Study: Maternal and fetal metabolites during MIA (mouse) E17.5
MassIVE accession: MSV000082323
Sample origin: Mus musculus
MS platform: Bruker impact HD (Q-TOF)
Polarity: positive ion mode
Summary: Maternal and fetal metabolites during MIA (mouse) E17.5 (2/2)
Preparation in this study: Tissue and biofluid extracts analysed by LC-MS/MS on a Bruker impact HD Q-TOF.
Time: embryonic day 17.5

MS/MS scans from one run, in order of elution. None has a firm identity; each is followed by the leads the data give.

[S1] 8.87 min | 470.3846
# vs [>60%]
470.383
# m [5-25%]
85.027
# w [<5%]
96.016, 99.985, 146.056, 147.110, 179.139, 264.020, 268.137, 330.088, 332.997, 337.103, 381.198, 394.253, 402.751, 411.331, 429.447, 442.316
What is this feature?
Fragments with one fitting formula: 85.027 C4H5O2+. No confident formula. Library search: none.

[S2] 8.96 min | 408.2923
# vs [>60%]
136.041 [C4H10NO2S+]
# s [25-60%]
81.068 [C6H9+], 121.100 [C9H13+], 408.288 [C24H42NO2S+ precursor]
# m [5-25%]
95.085 [C7H11+], 97.101 [C7H13+], 111.114, 119.015 [C4H7O2S+], 123.115 [C9H15+], 134.106, 135.117 [C10H15+], 137.041 [C8H9S+], 149.129, 163.151, 177.161, 191.180, 205.198, 273.252
Annotation?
Best ion formula, uncertain: C24H42NO2S+.
Chance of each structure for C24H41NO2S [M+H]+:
COC(=O)C(N)CSCC=C(C)CCC=C(C)CCC=C(C)CCC=C(C)C: 0.10
CNC(CSCC=C(C)CCC=C(C)CCC=C(C)CCC=C(C)C)C(=O)O (in silico): 0.04
not listed: 0.86

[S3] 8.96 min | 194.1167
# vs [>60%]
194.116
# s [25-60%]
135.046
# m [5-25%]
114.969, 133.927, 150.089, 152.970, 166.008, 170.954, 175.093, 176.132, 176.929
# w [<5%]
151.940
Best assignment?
Likely formula C11H15NO2 ([M+H]+, ion C11H16NO2+).

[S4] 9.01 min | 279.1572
# vs [>60%]
149.022 [C8H5O3+]
# m [5-25%]
107.964, 150.024, 151.026, 167.042, 205.084 [C12H13O3+ (C4H10O lost)]
# w [<5%]
115.057, 125.092, 137.014, 148.817, 154.941, 156.889, 168.025, 183.937, 228.931, 233.937, 239.163, 243.934
Identity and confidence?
Likely formula C16H22O4 ([M+H]+, ion C16H23O4+). This scan alone may not settle the call.
Chance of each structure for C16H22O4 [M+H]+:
Dibutyl phthalate, CCCCOC(=O)c1ccccc1C(=O)OCCCC: 0.24
Diisobutyl phthalate, CC(C)COC(=O)c1ccccc1C(=O)OCC(C)C: 0.09
Octyl hydrogen phthalate, CCCCCCCCOC(=O)c1ccccc1C(=O)O: 0.03
Butyl isobutyl phthalate, CCCCOC(=O)c1ccccc1C(=O)OCC(C)C: 0.03
not listed: 0.61

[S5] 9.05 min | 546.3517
# vs [>60%]
546.352 [C26H54NNaO7P+ precursor]
# s [25-60%]
146.980 [C2H5NaO4P+], 341.304
# m [5-25%]
86.095 [C5H12N+], 184.074 [C12H10NO+], 487.278 [C23H45NaO7P+ (C3H9N lost)], 543.347, 543.844
# w [<5%]
104.105 [C5H14NO+], 207.995 [C3H8NNaO6P+], 285.277 [C18H37O2+], 286.935, 342.305, 465.189, 488.280, 524.359, 544.299, 544.349
Annotation?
Tentatively the lipid LPC 18:0 (C26H54NO7P, [M+Na]+).

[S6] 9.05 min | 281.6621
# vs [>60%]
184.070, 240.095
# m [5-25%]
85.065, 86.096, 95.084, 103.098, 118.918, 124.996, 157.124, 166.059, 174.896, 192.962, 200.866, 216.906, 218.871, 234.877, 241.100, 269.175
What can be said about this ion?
No confident formula. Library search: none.

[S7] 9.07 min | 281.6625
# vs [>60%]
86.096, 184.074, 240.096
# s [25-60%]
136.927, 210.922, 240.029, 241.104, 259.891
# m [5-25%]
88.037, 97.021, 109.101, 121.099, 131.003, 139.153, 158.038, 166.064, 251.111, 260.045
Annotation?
No confident formula. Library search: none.

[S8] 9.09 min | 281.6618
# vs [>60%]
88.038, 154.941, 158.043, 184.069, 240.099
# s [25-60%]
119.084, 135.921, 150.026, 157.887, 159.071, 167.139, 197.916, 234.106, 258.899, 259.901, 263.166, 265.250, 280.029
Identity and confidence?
No confident formula. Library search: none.

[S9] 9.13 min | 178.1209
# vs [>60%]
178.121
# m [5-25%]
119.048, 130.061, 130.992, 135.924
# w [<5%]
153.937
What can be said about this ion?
Best ion formula, uncertain: C11H16NO+. This scan alone may not settle the call.

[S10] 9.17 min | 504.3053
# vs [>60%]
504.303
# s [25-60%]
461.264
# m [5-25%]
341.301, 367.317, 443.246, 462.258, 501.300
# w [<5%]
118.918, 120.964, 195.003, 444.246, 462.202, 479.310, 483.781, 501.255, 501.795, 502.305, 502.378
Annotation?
Best ion formula, uncertain: C23H48NNaO7P+. This scan alone may not settle the call.

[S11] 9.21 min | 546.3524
# vs [>60%]
487.278 [C23H45NaO7P+ (C3H9N lost)], 546.351 [C26H54NNaO7P+ precursor]
# s [25-60%]
104.105 [C5H14NO+], 543.345
# m [5-25%]
86.095 [C5H12N+], 146.981 [C2H5NaO4P+], 341.304, 488.283, 543.847, 544.346
# w [<5%]
105.108, 162.945, 184.071, 342.309, 477.228, 489.285, 506.359 [C26H53NO6P+ (HNaO lost)], 544.849
Which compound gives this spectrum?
Probably LPC 18:0, C26H54NO7P, as [M+Na]+.

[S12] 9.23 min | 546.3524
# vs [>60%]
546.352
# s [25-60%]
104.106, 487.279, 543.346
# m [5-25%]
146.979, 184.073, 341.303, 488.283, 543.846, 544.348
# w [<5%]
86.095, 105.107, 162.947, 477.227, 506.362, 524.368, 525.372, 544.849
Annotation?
Composition C26H54NNaO7P+; not identified further.

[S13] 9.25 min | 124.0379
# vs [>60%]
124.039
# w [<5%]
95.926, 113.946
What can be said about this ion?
Best ion formula, uncertain: C6H6NO2+. This scan alone may not settle the call.

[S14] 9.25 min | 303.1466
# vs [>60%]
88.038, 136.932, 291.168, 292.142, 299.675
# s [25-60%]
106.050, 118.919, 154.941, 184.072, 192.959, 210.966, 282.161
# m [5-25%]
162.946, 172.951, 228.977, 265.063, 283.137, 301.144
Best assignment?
Precursor loses HF to 283.137. Fragments with one fitting formula: 88.038 C3H6NO2+. No confident formula. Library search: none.

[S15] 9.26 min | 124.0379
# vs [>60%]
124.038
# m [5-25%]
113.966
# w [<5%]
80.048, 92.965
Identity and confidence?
Best ion formula, uncertain: C6H6NO2+. This scan alone may not settle the call.
